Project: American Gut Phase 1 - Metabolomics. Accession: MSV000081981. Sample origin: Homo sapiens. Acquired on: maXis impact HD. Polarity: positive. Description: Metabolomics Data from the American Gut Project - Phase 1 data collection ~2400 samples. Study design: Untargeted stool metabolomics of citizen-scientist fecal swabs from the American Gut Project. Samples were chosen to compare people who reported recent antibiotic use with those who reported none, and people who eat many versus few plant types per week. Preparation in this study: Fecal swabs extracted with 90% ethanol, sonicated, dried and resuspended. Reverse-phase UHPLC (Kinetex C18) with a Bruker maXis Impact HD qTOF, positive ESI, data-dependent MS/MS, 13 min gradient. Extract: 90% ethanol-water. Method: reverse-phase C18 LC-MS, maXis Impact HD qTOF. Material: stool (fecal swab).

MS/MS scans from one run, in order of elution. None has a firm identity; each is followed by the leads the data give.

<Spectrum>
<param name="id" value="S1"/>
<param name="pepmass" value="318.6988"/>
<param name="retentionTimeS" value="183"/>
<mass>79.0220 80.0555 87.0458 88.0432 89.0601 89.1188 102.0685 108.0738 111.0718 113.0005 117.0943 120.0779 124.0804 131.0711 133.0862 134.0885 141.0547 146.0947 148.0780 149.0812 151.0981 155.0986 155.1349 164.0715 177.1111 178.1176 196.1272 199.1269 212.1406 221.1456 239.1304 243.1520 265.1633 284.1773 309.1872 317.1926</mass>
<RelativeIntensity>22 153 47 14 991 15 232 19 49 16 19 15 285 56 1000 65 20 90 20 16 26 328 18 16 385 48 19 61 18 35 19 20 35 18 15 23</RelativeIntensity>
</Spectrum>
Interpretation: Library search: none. No confident formula. Small ions: 89.0601 C4H9O2+. Possible markers: 89.0601 (polyethylene glycol unit).

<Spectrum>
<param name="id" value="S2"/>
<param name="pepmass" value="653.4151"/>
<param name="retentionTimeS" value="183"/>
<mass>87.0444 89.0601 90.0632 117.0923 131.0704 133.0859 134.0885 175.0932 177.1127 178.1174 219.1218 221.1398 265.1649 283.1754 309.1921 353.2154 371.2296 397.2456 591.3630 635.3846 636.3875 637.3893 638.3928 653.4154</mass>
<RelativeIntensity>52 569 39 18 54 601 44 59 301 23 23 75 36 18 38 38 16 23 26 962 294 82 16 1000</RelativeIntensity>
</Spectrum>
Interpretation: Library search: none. No confident formula. Small ions: 133.0859 C6H13O3+, 131.0704 C6H11O3+, 89.0601 C4H9O2+, 87.0444 C4H7O2+. Possible markers: 133.0859 (polyethylene glycol unit), 89.0601 (polyethylene glycol unit).

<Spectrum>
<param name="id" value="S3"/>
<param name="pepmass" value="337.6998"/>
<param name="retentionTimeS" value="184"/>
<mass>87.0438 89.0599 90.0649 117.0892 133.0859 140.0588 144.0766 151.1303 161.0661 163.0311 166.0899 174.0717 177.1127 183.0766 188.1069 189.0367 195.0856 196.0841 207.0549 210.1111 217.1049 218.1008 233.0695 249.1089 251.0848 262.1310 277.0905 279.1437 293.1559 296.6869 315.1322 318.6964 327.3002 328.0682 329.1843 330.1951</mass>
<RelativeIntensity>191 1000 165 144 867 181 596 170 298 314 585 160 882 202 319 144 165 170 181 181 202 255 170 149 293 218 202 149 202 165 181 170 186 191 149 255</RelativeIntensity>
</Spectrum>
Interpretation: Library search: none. No confident formula. Small ions: 133.0859 C6H13O3+, 89.0599 C4H9O2+, 87.0438 C4H7O2+. Possible markers: 133.0859 (polyethylene glycol unit), 89.0599 (polyethylene glycol unit).

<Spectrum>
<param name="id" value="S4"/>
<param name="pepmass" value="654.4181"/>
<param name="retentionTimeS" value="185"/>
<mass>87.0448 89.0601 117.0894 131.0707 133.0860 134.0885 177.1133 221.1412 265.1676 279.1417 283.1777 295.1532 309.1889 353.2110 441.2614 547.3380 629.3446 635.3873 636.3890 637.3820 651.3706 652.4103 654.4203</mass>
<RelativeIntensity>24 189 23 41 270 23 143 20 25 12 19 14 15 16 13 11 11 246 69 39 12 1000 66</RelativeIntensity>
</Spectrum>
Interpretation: Tentatively HO-PEG14-OH, OCCOCCOCCOCCOCCOCCOCCOCCOCCOCCOCCOCCOCCOCCO (C28H58O15, [M+NH4]+). What was isolated is the M+2 isotope of that ion.

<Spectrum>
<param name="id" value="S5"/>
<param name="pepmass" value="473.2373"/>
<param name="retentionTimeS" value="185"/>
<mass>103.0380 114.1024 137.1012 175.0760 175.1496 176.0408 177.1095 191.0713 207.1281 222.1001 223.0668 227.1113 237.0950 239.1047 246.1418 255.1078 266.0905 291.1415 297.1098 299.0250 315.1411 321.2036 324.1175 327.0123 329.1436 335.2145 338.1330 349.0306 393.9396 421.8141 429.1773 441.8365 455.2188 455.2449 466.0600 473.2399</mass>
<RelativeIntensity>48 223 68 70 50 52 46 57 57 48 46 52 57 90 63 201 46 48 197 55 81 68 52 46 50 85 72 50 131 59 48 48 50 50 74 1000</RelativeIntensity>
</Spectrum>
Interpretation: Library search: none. No confident formula. Small ions: 103.0380 C4H7O3+.

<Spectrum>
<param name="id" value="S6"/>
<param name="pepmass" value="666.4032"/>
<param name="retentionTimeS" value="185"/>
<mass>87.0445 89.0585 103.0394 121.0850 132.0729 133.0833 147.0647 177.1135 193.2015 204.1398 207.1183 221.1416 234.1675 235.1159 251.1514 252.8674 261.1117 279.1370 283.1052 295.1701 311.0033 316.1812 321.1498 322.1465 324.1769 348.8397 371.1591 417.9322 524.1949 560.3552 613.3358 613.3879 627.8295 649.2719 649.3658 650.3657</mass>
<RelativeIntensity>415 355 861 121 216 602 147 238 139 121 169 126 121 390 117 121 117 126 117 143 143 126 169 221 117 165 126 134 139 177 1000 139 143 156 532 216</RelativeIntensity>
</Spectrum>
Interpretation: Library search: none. No confident formula. Small ions: 121.0850 C5H13O3+, 103.0394 C4H7O3+, 89.0585 C4H9O2+, 87.0445 C4H7O2+. Possible markers: 89.0585 (polyethylene glycol unit).

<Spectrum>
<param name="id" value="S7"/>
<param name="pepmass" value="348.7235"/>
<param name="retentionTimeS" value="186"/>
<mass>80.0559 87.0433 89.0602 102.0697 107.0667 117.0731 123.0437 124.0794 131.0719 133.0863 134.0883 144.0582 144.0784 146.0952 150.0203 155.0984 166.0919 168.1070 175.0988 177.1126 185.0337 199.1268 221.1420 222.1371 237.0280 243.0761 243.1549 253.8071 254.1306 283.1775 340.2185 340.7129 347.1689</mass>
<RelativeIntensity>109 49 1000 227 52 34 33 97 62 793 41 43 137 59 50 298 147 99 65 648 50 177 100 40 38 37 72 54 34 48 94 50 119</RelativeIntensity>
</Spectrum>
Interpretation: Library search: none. No confident formula. Small ions: 133.0863 C6H13O3+, 89.0602 C4H9O2+. Possible markers: 133.0863 (polyethylene glycol unit), 89.0602 (polyethylene glycol unit).

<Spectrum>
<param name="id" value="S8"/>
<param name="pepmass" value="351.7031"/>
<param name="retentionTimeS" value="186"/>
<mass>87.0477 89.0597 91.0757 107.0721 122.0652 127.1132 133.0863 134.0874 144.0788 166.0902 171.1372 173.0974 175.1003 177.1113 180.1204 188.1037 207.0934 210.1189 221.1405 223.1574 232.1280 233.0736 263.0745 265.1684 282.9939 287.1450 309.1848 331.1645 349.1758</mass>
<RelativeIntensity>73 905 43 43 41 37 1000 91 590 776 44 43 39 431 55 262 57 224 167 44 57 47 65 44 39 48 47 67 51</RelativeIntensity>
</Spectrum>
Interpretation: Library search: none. No confident formula. Small ions: 133.0863 C6H13O3+, 89.0597 C4H9O2+. Possible markers: 133.0863 (polyethylene glycol unit), 89.0597 (polyethylene glycol unit).

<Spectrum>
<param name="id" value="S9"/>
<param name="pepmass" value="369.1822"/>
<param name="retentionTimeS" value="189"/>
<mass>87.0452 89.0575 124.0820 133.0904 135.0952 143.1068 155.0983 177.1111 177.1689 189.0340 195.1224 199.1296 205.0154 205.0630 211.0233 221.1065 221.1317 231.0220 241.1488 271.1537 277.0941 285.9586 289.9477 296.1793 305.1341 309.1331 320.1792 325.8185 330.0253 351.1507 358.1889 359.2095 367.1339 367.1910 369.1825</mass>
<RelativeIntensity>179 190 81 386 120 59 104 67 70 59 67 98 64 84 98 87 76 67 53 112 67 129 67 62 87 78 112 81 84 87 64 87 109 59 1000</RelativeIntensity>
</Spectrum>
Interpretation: Best ion formula, uncertain: C21H25N2O4+. A better scan would help confirm this. Some main peaks are unassigned, so the spectrum may be mixed.

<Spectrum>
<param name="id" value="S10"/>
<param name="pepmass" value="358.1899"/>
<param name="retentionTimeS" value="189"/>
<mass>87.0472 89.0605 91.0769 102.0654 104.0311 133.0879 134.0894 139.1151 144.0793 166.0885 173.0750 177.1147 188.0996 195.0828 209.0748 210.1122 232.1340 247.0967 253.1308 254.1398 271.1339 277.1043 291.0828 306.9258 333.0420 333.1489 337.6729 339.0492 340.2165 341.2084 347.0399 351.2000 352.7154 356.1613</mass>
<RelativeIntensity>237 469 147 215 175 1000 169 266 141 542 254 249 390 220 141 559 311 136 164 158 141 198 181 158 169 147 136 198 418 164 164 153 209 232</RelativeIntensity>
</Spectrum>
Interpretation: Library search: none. No confident formula. Small ions: 102.0654 C3H8N3O+, 89.0605 C4H9O2+. Possible markers: 89.0605 (polyethylene glycol unit).

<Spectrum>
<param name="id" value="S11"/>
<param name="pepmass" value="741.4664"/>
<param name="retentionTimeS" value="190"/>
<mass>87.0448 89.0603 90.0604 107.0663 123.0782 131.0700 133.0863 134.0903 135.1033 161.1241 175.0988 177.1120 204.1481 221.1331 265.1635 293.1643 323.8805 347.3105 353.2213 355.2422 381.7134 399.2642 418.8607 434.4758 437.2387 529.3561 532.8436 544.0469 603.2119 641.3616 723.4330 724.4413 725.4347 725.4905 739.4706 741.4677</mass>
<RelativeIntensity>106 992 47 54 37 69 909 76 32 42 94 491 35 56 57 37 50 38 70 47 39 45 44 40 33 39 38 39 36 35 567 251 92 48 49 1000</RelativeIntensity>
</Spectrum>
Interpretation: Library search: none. Formula candidates: C42H65N2O9+ 0.20. Precursor loses NH3 to 724.4413. Small ions: 133.0863 C6H13O3+, 89.0603 C4H9O2+, 87.0448 C4H7O2+. Possible markers: 133.0863 (polyethylene glycol unit), 89.0603 (polyethylene glycol unit).

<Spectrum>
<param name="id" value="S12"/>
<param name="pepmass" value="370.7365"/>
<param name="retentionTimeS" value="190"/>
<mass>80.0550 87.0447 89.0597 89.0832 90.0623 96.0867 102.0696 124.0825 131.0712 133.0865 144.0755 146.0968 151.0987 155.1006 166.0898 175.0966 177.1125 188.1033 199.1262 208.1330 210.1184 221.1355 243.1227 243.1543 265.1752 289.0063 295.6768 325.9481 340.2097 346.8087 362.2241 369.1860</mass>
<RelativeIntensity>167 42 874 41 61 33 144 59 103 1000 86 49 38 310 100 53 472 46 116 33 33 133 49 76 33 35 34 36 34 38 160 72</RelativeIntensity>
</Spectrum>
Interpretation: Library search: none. No confident formula. Small ions: 144.0755 C5H10N3O2+, 133.0865 C6H13O3+, 89.0597 C4H9O2+. Possible markers: 133.0865 (polyethylene glycol unit), 89.0597 (polyethylene glycol unit).

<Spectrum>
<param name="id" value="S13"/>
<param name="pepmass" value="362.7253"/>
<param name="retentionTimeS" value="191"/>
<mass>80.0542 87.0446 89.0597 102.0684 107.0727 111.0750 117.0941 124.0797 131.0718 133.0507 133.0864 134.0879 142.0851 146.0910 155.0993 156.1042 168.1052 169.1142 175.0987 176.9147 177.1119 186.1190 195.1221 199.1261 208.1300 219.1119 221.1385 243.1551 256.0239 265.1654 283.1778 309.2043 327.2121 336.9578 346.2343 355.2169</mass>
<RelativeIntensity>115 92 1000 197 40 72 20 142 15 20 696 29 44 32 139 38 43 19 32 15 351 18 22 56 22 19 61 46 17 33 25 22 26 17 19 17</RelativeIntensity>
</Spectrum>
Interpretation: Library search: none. No confident formula. Small ions: 133.0864 C6H13O3+, 89.0597 C4H9O2+, 87.0446 C4H7O2+. Possible markers: 133.0864 (polyethylene glycol unit), 89.0597 (polyethylene glycol unit).

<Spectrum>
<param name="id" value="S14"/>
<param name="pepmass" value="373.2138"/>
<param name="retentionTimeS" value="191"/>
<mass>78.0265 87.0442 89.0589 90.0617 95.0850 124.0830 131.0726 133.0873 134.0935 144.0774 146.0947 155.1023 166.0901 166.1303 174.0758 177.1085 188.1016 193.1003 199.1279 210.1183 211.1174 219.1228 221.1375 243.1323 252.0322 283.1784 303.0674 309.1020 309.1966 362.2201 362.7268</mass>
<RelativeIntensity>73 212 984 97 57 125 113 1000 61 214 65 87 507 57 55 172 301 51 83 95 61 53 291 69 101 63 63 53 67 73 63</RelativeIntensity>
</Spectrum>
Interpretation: Probably not a sample metabolite as such: magnesium adduct ion, MgC11H33N4O8+.

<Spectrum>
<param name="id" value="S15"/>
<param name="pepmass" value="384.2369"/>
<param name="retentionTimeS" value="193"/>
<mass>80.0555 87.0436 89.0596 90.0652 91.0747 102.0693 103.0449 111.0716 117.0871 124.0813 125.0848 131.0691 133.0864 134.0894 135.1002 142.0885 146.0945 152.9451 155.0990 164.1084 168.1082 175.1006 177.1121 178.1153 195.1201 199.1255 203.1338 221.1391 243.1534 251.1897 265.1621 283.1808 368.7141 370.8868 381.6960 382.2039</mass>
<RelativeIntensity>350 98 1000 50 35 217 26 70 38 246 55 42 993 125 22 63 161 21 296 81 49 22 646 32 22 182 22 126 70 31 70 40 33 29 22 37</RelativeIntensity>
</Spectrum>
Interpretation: Best ion formula, uncertain: C20H34NO6+. A better scan would help confirm this.
Peaks: m/z 87.0436 C4H7O2+; m/z 89.0596 C4H9O2+; m/z 131.0691 C6H11O3+; m/z 133.0864 C6H13O3+; m/z 177.1121 C8H17O4+; m/z 221.1391 C10H21O5+

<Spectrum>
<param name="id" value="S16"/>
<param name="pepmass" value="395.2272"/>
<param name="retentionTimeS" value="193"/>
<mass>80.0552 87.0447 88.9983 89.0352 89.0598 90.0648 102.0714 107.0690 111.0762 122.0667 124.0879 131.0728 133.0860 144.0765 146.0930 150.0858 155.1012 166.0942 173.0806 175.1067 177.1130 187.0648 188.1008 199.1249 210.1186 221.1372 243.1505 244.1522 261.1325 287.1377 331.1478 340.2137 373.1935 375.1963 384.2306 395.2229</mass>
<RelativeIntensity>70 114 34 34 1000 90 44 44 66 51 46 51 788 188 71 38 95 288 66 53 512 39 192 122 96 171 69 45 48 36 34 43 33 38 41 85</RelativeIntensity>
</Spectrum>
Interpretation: Best ion formula, uncertain: C18H35O9+. This ion alone may not settle the call.
Peaks: m/z 87.0447 C4H7O2+; m/z 89.0598 C4H9O2+; m/z 133.0860 C6H13O3+; m/z 173.0806 C8H13O4+; m/z 221.1372 C10H21O5+; m/z 261.1325 C12H21O6+; m/z 395.2229 C18H35O9+ (precursor)
